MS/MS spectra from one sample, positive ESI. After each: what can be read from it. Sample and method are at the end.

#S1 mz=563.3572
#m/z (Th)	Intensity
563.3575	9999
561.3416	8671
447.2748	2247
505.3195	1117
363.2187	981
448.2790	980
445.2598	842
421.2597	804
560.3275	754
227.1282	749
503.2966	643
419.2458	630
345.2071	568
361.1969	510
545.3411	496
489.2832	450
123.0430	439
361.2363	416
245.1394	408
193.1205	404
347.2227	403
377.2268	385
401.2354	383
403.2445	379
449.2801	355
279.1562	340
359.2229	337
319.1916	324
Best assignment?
Formula candidates: C30H52NaO8+ 0.14. Retention time: 6.7 min.

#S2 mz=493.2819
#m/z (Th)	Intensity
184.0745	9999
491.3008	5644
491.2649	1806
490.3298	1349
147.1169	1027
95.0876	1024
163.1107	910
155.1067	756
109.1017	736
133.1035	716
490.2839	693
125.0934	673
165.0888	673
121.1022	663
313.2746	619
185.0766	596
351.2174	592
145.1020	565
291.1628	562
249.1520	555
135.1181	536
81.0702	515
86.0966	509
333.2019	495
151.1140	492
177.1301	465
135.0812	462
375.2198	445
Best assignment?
Low-mass fragments fit 145.1020 C11H13+, 135.1181 C10H15+, 121.1022 C9H13+, 95.0876 C7H11+, 86.0966 C5H12N+. Retention time: 6.9 min.

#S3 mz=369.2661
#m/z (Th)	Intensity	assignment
151.1122	9999	C10H15O+
277.2181	6723	C18H29O2+
133.1015	3828	C10H13+
165.1282	3772	C11H17O+
107.0866	3186	C8H11+
109.1017	2641	C8H13+
93.0706	2614	C7H9+
249.2209	2495	C17H29O+
95.0496	2406	C6H7O+
161.1316	2241	C12H17+
81.0349	2003	C5H5O+
121.1032	1838	C9H13+
105.0717	1816	C8H9+
147.1186	1783	C11H15+
119.0863	1760	C9H11+
109.0671	1626
79.0554	1578	C6H7+
91.0549	1444	C7H7+
171.1173	1413	C13H15+
135.1164	1339	C10H15+
278.2199	1272
135.0800	1238	C9H11O+
175.1472	1235	C13H19+
152.1160	1208
95.0844	1186	C7H11+
179.1432	1149	C12H19O+
259.2083	1127	C18H27O+
81.0713	1111	C6H9+
What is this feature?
Probably MG 18:3;O, C21H36O5, as [M+H]+. Estimated probability 0.73. Retention time: 7.0 min.

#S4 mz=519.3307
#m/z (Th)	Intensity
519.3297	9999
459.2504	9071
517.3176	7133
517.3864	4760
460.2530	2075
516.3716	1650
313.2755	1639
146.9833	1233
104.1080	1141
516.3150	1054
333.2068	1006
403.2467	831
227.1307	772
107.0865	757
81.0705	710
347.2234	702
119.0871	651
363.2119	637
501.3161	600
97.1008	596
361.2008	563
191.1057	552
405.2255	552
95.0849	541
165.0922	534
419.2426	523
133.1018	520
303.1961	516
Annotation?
Low-mass fragments fit 107.0865 C8H11+, 104.1080 C5H14NO+, 97.1008 C7H13+. Retention time: 7.0 min.

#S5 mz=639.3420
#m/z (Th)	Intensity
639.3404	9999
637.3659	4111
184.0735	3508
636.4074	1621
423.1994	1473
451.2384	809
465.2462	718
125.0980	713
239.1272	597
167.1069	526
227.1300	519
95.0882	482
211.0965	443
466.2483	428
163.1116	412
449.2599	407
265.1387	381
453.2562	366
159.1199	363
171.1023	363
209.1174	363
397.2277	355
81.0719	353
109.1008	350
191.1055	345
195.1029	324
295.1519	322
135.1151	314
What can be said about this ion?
Low-mass fragments fit 125.0980 C8H13O+, 81.0719 C6H9+. Retention time: 7.1 min.

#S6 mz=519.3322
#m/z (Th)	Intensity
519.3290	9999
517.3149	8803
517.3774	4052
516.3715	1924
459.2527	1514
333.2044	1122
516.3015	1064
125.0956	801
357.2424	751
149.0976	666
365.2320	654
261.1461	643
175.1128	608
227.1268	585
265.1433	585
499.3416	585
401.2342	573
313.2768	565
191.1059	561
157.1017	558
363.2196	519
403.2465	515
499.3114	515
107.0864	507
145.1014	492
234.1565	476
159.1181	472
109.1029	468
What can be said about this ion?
Low-mass fragments fit 109.1029 C8H13+, 107.0864 C8H11+. Retention time: 7.1 min.

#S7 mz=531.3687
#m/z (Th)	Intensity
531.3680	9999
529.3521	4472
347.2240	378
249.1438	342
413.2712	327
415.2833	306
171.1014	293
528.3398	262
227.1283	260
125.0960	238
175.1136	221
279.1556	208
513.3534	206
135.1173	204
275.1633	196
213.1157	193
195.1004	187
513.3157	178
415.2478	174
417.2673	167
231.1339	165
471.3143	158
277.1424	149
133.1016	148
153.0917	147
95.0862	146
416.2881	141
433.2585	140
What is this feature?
Tentative composition C30H52NaO6+. A better scan would help confirm this. Retention time: 7.1 min.

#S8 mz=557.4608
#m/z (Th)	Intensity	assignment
557.4597	9999	precursor
345.2051	6674	C21H29O4+
227.1296	2995	C12H19O4+
555.3079	2204
201.1646	1737	C15H21+
555.3735	1737
175.1486	1379	C13H19+
107.0870	1289	C8H11+
445.2598	1251
387.2136	1183
419.2436	1142
403.2433	1119
125.0962	1108	C8H13O+
245.1442	1104
145.1028	1074	C11H13+
539.4481	1051	C36H59O3+
133.1019	1040	C10H13+
161.1335	1040	C12H17+
461.2547	1025
119.0859	983	C9H11+
521.4374	972	C36H57O2+
147.1161	953	C11H15+
331.2666	923	C22H35O2+
151.1133	859	C10H15O+
95.0862	855	C7H11+
231.2115	844	C17H27+
359.2229	844	C22H31O4+
121.1018	840	C9H13+
Identity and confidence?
Tentative composition C36H61O4+. A better scan would help confirm this. Estimated probability 0.75. Retention time: 7.2 min.

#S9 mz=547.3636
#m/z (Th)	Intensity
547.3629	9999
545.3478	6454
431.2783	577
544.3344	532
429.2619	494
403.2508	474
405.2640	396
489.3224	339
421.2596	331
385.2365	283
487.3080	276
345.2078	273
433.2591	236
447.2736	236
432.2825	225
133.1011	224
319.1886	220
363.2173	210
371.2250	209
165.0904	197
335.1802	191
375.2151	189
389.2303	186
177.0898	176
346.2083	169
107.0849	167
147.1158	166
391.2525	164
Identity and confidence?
Tentative composition C30H52NaO7+. A better scan would help confirm this. Retention time: 7.2 min.

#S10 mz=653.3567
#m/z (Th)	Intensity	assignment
653.3561	9999	precursor
465.2505	2024
437.2158	1147
651.3990	957
239.1264	870
211.0947	654
466.2519	564
650.3967	413
227.1259	396
125.0982	367	C8H13O+
609.3305	260
438.2220	224
175.1116	219
171.1039	209	C9H15O3+
443.2626	201
189.1113	196	C9H17O4+
240.1253	174
228.1322	148
95.0876	145	C7H11+
151.1122	142	C10H15O+
137.0963	136	C9H13O+
467.2623	136
199.1346	128	C11H19O3+
161.0990	126
191.1082	122	C12H15O2+
135.1175	120	C10H15+
453.2454	119
209.1179	118	C12H17O3+
Annotation?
Tentative composition C32H54NaO12+. Estimated probability 0.57. Retention time: 7.3 min.

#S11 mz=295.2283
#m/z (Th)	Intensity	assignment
151.1125	9999	C10H15O+
165.1285	3877	C11H17O+
95.0500	3679	C6H7O+
107.0865	3608	C8H11+
81.0714	3586	C6H9+
133.1022	3515	C10H13+
81.0352	3391	C5H5O+
277.2162	3327	C18H29O2+
105.0713	3288	C8H9+
91.0545	2724	C7H7+
109.1023	2724	C8H13+
93.0708	2610	C7H9+
147.1175	2448	C11H15+
161.1326	2077	C12H17+
119.0876	1921	C9H11+
79.0565	1797
95.0860	1726	C7H11+
121.1014	1548	C9H13+
179.1450	1531	C12H19O+
163.1124	1346	C11H15O+
149.1328	1282	C11H17+
163.1489	1205	C12H19+
109.0653	1202	C7H9O+
171.1171	962
131.0856	917	C10H11+
152.1160	911
67.0546	873	C5H7+
249.2234	844	C17H29O+
Which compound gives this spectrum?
Tentatively the lipid FA 18:3;O (C18H30O3, [M+H]+). Estimated probability 0.51. Retention time: 7.3 min.

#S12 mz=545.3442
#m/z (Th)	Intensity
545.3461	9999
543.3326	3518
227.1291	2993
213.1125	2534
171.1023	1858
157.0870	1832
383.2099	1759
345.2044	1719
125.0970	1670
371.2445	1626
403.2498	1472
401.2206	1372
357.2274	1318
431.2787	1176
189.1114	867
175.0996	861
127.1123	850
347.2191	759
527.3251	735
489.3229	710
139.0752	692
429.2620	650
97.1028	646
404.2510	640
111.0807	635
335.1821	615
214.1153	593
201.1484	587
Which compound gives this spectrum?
Low-mass fragments fit 97.1028 C7H13+. Formula candidates: C27H49N2O9+ 0.10. Retention time: 7.4 min.

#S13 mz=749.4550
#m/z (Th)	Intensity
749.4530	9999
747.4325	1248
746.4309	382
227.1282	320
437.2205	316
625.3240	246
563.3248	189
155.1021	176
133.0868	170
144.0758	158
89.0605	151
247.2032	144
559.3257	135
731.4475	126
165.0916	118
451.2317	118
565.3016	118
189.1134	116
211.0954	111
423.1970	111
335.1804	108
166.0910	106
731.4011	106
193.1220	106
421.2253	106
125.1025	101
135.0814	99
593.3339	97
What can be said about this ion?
Tentative composition C41H65O12+. A better scan would help confirm this. Retention time: 7.4 min.

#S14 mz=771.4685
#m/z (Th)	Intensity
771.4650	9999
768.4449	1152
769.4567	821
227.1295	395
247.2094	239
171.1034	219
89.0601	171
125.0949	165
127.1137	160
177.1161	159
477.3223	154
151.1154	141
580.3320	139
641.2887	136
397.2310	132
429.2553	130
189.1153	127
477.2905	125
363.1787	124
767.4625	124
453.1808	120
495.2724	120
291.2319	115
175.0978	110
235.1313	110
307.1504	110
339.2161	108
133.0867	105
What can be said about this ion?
Low-mass fragments fit 127.1137 C8H15O+, 89.0601 C4H9O2+. Retention time: 7.5 min.

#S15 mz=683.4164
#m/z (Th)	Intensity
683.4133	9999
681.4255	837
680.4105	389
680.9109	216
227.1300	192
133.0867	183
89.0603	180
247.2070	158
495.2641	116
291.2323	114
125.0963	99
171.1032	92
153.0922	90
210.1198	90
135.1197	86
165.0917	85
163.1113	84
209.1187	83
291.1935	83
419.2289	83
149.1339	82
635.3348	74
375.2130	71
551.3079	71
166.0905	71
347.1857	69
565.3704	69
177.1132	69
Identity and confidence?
Low-mass fragments fit 149.1339 C11H17+, 89.0603 C4H9O2+. Commonly read as 89.0603 (polyethylene glycol unit), though other structures fit. Retention time: 7.5 min.

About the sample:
Organism: Homo sapiens
Instrument: maXis
Study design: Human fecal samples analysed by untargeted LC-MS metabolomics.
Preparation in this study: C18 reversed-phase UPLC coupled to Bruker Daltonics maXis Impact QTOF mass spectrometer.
Material: feces
Method: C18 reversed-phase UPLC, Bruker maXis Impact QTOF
Project: ONR - Human- QTOF
Keywords: human, fecal
Accession: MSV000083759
